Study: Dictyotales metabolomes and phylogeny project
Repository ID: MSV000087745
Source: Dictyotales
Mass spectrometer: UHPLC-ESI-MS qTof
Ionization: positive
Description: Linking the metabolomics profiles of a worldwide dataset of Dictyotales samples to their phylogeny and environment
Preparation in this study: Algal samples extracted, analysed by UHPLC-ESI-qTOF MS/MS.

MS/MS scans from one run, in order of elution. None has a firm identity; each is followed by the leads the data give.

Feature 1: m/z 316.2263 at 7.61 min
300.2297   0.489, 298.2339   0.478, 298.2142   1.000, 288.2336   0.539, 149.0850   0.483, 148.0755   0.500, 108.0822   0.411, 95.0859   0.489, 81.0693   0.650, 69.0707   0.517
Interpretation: Low-mass fragments fit 95.0859 C7H11+, 81.0693 C6H9+, 69.0707 C5H9+. No formula scored well. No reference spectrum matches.

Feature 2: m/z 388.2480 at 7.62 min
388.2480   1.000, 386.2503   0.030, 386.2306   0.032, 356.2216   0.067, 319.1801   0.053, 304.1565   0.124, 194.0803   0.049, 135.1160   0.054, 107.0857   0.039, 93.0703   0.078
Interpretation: Best ion formula, uncertain: C23H34NO4+. A better scan would help confirm this.

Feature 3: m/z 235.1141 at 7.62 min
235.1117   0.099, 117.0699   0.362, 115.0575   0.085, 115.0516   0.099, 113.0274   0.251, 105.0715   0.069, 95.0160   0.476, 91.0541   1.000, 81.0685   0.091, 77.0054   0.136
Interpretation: Low-mass fragments fit 117.0699 C9H9+, 91.0541 C7H7+. No formula scored well. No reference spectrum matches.

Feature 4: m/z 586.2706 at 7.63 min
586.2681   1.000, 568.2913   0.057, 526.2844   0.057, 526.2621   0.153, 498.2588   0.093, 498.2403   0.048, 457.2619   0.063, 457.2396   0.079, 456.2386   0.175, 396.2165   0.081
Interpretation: No formula scored well. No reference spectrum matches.

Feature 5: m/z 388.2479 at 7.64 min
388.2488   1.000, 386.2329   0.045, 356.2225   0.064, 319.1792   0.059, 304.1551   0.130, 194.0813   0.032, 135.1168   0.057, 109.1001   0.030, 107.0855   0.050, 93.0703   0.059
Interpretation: Best ion formula, uncertain: C23H34NO4+. A better scan would help confirm this. (p = 0.78).
Fragment ions: 93.0703 C7H9+; 107.0855 C8H11+; 135.1168 C10H15+; 194.0813 C10H12NO3+; 304.1551 C17H22NO4+ loss of C6H12; 319.1792 C18H25NO4+•; 356.2225 C22H30NO3+ loss of CH4O; 388.2488 C23H34NO4+ (precursor)

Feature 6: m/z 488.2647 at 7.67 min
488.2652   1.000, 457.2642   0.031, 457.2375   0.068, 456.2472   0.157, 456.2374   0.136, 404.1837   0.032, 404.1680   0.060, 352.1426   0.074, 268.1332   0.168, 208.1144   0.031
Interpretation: Mass differences fit CH4O to 456.2374. No formula scored well. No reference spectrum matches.

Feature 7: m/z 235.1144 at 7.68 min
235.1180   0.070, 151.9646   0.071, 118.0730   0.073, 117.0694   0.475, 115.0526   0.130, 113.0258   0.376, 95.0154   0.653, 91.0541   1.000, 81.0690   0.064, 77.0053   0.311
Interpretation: Low-mass fragments fit 117.0694 C9H9+, 91.0541 C7H7+, 81.0690 C6H9+. No formula scored well. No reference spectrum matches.

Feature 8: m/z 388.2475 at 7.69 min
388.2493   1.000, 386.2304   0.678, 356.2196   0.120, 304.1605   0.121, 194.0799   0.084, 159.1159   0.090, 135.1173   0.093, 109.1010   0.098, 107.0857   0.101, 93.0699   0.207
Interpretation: Best ion formula, uncertain: C23H34NO4+. A better scan would help confirm this.

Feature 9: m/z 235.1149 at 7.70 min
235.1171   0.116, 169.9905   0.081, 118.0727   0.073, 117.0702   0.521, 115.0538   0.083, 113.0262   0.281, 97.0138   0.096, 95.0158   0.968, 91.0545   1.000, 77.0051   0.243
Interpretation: Low-mass fragments fit 117.0702 C9H9+, 115.0538 C9H7+, 91.0545 C7H7+. No formula scored well. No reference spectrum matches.

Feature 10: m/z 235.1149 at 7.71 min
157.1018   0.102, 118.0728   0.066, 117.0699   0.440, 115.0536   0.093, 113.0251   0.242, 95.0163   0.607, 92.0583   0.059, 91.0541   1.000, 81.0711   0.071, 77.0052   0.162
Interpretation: Low-mass fragments fit 157.1018 C12H13+, 117.0699 C9H9+, 115.0536 C9H7+, 91.0541 C7H7+. No formula scored well. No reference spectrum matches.

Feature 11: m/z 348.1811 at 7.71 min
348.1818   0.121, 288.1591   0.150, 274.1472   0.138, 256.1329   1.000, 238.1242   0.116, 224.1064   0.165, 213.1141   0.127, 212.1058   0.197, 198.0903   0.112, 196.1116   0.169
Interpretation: Best ion formula, uncertain: C19H26NO5+. A better scan would help confirm this. (p = 0.76).
Fragment ions: 196.1116 C14H14N+; 198.0903 C13H12NO+; 212.1058 C14H14NO+; 213.1141 C14H15NO+•; 256.1329 C16H18NO2+ loss of C3H8O3; 288.1591 C17H22NO3+ loss of C2H4O2; 348.1818 C19H26NO5+ (precursor)

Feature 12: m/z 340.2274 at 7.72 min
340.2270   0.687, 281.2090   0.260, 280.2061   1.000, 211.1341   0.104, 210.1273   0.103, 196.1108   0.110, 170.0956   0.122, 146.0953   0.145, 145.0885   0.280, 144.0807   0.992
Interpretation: Likely formula C22H29NO2 ([M+H]+, ion C22H30NO2+). (p = 0.74).
Fragment ions: 144.0807 C10H10N+; 145.0885 C10H11N+•; 170.0956 C12H12N+; 210.1273 C15H16N+; 280.2061 C20H26N+ loss of C2H4O2; 340.2270 C22H30NO2+ (precursor)

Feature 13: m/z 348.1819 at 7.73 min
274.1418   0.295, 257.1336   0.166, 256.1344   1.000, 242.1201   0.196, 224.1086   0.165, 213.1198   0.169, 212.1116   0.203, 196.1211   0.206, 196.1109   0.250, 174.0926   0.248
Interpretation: Best ion formula, uncertain: C19H26NO5+. A better scan would help confirm this.

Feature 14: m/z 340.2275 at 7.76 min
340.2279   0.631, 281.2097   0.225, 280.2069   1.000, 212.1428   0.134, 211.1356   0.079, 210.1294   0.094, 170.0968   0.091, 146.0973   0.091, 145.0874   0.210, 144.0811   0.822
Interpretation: Likely formula C22H29NO2 ([M+H]+, ion C22H30NO2+). (p = 0.75).
Fragment ions: 144.0811 C10H10N+; 146.0973 C10H12N+; 170.0968 C12H12N+; 212.1428 C15H18N+; 280.2069 C20H26N+ loss of C2H4O2; 340.2279 C22H30NO2+ (precursor)

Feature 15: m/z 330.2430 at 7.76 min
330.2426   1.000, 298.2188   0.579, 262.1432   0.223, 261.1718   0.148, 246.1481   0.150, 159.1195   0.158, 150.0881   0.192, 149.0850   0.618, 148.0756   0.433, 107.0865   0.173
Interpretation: No formula scored well. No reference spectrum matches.

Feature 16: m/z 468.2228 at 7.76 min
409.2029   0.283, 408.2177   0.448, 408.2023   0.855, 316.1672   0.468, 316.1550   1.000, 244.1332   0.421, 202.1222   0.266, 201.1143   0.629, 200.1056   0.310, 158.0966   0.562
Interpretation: Mass differences fit C2H4O2 to 408.2023. Low-mass fragments fit 158.0966 C11H12N+. No formula scored well. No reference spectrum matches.

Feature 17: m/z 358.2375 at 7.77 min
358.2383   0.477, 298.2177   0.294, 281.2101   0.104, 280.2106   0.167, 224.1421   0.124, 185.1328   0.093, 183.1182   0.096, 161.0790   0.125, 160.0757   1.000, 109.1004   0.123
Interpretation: Likely formula C22H31NO3 ([M+H]+, ion C22H32NO3+). (p = 0.79).
Fragment ions: 109.1004 C8H13+; 160.0757 C10H10NO+; 185.1328 C14H17+; 224.1421 C16H18N+; 281.2101 C17H29O3+ loss of C5H3N; 298.2177 C20H28NO+ loss of C2H4O2

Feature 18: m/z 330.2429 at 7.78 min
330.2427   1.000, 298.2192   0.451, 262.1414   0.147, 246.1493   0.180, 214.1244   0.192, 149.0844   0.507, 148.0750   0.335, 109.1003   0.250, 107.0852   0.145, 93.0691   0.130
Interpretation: Likely formula C21H31NO2 ([M+H]+, ion C21H32NO2+).

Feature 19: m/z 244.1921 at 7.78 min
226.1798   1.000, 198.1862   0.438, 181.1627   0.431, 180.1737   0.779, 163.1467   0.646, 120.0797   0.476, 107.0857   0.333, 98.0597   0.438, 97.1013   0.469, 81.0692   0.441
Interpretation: Mass differences fit CH2O2 to 198.1862. Low-mass fragments fit 97.1013 C7H13+, 81.0692 C6H9+. No formula scored well. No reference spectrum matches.

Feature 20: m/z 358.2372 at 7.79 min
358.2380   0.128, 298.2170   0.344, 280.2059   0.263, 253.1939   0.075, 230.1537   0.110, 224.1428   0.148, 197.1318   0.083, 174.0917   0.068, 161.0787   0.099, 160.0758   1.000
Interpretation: Likely formula C22H31NO3 ([M+H]+, ion C22H32NO3+). (p = 0.81).
Fragment ions: 160.0758 C10H10NO+; 174.0917 C11H12NO+; 197.1318 C15H17+; 224.1428 C16H18N+; 230.1537 C15H20NO+; 253.1939 C19H25+; 280.2059 C20H26N+ loss of C2H6O3; 298.2170 C20H28NO+ loss of C2H4O2; 358.2380 C22H32NO3+ (precursor)

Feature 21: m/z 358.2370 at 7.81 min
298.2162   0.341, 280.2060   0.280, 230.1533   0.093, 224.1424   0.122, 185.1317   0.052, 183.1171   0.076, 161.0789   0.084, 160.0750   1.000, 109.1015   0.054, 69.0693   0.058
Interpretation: Likely formula C22H31NO3 ([M+H]+, ion C22H32NO3+). (p = 0.81).
Fragment ions: 69.0693 C5H9+; 109.1015 C8H13+; 160.0750 C10H10NO+; 183.1171 C14H15+; 185.1317 C14H17+; 224.1424 C16H18N+; 230.1533 C15H20NO+; 280.2060 C20H26N+ loss of C2H6O3; 298.2162 C20H28NO+ loss of C2H4O2

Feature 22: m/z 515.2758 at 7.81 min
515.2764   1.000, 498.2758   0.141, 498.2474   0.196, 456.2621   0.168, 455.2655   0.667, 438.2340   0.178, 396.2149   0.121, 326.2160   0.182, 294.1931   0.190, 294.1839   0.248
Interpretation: No formula scored well. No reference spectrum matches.

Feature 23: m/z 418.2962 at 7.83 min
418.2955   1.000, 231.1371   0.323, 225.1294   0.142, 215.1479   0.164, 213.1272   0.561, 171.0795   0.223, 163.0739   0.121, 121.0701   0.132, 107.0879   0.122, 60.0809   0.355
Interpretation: Best ion formula, uncertain: C25H40NO4+. A better scan would help confirm this.

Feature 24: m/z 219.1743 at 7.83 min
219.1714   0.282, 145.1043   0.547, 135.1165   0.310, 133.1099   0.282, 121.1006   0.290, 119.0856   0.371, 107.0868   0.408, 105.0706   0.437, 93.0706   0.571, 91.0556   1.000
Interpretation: Ion formula C15H23O+; adduct and structure open.

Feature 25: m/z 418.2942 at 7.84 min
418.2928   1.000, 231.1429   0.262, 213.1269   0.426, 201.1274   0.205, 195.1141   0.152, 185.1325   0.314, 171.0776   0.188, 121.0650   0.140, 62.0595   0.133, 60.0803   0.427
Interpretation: Best ion formula, uncertain: C25H40NO4+.

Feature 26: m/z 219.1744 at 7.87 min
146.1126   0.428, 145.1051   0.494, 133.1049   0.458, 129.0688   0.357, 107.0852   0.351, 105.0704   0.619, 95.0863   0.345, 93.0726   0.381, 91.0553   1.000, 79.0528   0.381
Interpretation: Ion formula C15H23O+; adduct and structure open. Some main peaks are unassigned, so the spectrum may be mixed.

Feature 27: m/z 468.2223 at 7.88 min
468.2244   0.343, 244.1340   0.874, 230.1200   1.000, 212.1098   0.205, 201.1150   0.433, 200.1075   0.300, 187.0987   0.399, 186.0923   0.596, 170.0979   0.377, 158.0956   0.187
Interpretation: Low-mass fragments fit 158.0956 C11H12N+. No formula scored well. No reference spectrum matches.

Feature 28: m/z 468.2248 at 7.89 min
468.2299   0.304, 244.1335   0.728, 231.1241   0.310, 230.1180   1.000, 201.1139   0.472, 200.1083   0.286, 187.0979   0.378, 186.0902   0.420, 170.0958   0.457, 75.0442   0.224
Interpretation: Low-mass fragments fit 170.0958 C12H12N+, 75.0442 C3H7O2+. No formula scored well. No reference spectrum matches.

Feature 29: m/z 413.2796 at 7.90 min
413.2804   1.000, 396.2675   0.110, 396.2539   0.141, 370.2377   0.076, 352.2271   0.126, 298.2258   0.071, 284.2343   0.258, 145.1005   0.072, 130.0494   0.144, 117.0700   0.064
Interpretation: Best ion formula, uncertain: C25H37N2O3+. (p = 0.59).
Fragment ions: 117.0700 C9H9+; 130.0494 C5H8NO3+; 145.1005 C11H13+; 352.2271 C23H30NO2+ loss of C2H7NO; 370.2377 C23H32NO3+ loss of C2H5N; 396.2539 C25H34NO3+ loss of NH3; 413.2804 C25H37N2O3+ (precursor)

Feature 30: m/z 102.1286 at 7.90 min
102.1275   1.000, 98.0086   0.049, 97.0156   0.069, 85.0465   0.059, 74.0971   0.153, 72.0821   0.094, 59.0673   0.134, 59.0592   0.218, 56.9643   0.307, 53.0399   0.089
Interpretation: Mass differences fit C2H4 to 74.0971. Low-mass fragments fit 74.0971 C4H12N+. No formula scored well. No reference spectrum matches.

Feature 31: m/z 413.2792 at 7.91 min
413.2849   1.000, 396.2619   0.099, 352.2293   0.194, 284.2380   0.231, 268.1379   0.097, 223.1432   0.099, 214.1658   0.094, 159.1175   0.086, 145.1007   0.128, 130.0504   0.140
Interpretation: Mass differences fit C5H7NO3 to 284.2380. Low-mass fragments fit 159.1175 C12H15+, 145.1007 C11H13+, 130.0504 C5H8NO3+. No formula scored well. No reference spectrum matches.

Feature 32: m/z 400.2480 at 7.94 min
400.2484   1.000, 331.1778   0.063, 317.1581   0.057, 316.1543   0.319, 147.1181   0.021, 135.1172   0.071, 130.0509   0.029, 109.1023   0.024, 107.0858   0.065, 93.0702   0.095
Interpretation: Tentative formulas, best first: C24H34NO4+ 0.73. If right, neutral C24H33NO4, [M+H]+. Assuming C24H34NO4+: assigned ions: 316.1543 C18H22NO4+, 135.1172 C10H15+, 107.0858 C8H11+, 93.0702 C7H9+. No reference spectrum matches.

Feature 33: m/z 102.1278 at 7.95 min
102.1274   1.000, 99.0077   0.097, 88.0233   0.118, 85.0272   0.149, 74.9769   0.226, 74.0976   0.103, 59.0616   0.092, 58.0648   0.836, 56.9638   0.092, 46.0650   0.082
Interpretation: [M+H]+ of C6H15N; best candidate, uncertain: Triethylamine, CCN(CC)CC.

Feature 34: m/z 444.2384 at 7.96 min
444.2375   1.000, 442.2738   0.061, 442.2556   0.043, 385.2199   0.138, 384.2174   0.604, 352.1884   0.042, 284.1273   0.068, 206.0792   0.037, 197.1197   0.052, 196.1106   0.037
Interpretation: Best ion formula, uncertain: C25H34NO6+. (p = 0.72).
Fragment ions: 284.1273 C17H18NO3+; 384.2174 C23H30NO4+ loss of C2H4O2; 444.2375 C25H34NO6+ (precursor)
